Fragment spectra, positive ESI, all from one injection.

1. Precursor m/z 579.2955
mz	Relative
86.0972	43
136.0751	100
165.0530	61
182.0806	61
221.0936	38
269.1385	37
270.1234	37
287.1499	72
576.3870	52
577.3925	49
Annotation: Small ions: 86.0972 C5H12N+. Possible markers: 86.0972 (leucine or isoleucine immonium). RT = 335 s

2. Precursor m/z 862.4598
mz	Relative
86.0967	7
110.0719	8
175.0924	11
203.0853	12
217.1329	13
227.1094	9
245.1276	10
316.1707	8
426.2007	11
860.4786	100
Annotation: Best ion formula, uncertain: C38H72NO20+. Another ion of the same compound would help confirm this. RT = 338 s

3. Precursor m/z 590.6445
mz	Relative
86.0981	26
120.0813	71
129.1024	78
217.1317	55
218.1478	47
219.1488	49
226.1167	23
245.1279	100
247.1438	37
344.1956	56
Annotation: No confident match or formula. RT = 361 s

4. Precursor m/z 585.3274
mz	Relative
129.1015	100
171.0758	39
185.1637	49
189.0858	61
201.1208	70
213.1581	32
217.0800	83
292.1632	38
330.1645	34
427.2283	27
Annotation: Small ions: 171.0758 C7H11N2O3+. RT = 323 s

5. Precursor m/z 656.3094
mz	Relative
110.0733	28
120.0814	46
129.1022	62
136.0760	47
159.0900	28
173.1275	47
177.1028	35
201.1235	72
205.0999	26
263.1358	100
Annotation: Small ions: 136.0760 C8H10NO+. Possible markers: 136.0760 (tyrosine immonium). RT = 333 s

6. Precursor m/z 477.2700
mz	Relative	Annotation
101.0714	19	C4H9N2O+
110.0716	17	C5H8N3+
120.0809	44
136.0750	27	C8H10NO+
157.0957	63
173.1273	21
205.0973	100	C11H13N2O2+
217.1304	16
233.0933	30
245.1357	20
Annotation: Best ion formula, uncertain: C24H37N4O6+. Confidence 0.53. RT = 315 s

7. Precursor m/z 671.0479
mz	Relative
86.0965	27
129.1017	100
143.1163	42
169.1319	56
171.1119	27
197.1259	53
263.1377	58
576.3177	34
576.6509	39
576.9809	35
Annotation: Small ions: 86.0965 C5H12N+. Possible markers: 86.0965 (leucine or isoleucine immonium). RT = 330 s

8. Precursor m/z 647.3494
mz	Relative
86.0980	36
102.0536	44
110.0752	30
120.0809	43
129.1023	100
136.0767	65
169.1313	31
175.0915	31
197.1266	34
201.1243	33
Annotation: Not annotated. RT = 337 s

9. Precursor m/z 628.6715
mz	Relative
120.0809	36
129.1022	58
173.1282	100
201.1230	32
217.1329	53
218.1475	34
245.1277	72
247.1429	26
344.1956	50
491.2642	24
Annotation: No confident match or formula. RT = 357 s

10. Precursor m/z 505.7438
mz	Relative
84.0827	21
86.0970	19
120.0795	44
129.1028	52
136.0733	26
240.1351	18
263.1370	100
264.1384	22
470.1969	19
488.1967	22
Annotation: Small ions: 86.0970 C5H12N+. Possible markers: 86.0970 (leucine or isoleucine immonium). RT = 334 s

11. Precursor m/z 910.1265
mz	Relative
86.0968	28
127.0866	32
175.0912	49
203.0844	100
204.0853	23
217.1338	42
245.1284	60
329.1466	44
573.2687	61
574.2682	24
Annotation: Small ions: 127.0866 C6H11N2O+, 86.0968 C5H12N+. Possible markers: 86.0968 (leucine or isoleucine immonium). RT = 359 s

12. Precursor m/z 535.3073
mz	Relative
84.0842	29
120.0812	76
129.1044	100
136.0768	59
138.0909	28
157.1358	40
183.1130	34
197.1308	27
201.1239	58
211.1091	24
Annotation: Not annotated. RT = 312 s

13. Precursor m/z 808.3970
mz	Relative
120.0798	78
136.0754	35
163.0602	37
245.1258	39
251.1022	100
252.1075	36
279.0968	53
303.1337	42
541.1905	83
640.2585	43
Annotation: Unassigned. RT = 356 s

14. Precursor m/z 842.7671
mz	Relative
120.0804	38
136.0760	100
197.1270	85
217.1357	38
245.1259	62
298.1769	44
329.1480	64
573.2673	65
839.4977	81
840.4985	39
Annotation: Small ions: 136.0760 C8H10NO+. Possible markers: 136.0760 (tyrosine immonium). RT = 355 s

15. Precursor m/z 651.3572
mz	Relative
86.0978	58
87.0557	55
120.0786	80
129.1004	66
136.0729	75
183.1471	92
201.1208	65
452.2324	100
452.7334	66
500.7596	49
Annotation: Small ions: 87.0557 C3H7N2O+. RT = 327 s

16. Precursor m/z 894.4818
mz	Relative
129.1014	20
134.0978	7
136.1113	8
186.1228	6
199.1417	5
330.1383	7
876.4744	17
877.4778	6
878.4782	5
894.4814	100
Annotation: Precursor loses H2O to 876.4744. Small ions: 136.1113 C9H14N+. RT = 333 s

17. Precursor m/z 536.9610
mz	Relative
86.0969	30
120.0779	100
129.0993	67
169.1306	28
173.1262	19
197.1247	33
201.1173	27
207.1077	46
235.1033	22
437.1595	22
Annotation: Small ions: 86.0969 C5H12N+. Possible markers: 86.0969 (leucine or isoleucine immonium). RT = 318 s

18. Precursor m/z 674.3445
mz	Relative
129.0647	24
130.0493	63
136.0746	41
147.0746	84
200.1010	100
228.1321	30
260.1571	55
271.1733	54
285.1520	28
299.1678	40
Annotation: Small ions: 130.0493 C5H8NO3+. RT = 321 s

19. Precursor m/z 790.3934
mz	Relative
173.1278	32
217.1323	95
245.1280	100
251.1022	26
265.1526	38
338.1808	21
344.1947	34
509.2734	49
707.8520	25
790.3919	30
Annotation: Unassigned. RT = 356 s

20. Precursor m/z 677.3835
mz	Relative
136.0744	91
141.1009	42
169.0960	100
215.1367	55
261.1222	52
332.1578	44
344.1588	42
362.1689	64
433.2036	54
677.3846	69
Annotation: Unassigned. RT = 323 s

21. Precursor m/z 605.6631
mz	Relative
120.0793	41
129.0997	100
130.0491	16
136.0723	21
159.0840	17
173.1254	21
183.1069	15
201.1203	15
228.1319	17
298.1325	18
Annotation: Small ions: 130.0491 C5H8NO3+. RT = 317 s

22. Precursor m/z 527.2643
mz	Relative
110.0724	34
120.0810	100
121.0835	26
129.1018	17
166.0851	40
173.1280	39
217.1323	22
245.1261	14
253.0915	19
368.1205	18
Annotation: Not annotated. RT = 357 s

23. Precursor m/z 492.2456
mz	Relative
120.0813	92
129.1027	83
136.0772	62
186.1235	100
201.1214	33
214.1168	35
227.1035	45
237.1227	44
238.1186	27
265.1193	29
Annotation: No confident match or formula. RT = 309 s

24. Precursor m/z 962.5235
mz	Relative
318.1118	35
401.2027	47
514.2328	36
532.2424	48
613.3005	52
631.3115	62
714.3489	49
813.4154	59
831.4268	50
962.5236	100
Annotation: Ion C42H76N9O14S+, likely [M+H]+ of C42H75N9O14S; structure open. Confidence 0.80. RT = 343 s

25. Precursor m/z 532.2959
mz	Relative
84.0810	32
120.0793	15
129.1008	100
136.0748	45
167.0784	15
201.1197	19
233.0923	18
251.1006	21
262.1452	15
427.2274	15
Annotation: Small ions: 84.0810 C5H10N+. Possible markers: 84.0810 (lysine or pipecolate immonium). RT = 320 s

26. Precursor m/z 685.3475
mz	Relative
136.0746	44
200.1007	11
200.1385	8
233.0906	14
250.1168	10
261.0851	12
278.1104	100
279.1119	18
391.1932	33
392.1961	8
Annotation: Unassigned. RT = 321 s

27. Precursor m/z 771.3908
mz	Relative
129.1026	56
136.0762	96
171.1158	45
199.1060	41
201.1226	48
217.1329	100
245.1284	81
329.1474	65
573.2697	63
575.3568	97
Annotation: Small ions: 171.1158 C13H15+, 136.0762 C8H10NO+. Possible markers: 136.0762 (tyrosine immonium). RT = 353 s

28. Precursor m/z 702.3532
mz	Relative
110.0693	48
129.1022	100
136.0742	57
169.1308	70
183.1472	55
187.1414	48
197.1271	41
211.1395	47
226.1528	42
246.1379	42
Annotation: Unknown. RT = 320 s

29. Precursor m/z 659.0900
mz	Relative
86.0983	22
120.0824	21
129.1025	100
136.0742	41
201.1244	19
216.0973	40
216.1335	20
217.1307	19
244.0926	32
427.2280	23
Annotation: No confident match or formula. RT = 342 s

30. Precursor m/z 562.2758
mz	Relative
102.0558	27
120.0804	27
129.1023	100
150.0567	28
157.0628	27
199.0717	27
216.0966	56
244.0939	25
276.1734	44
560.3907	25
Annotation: No confident match or formula. RT = 331 s

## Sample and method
Species: Solanum tuberosum
MS platform: maXis Impact
Method: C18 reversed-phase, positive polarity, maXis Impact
Material: potato tuber
Treatment: Baked
Flesh color: Red
Strain: All Red
Dataset: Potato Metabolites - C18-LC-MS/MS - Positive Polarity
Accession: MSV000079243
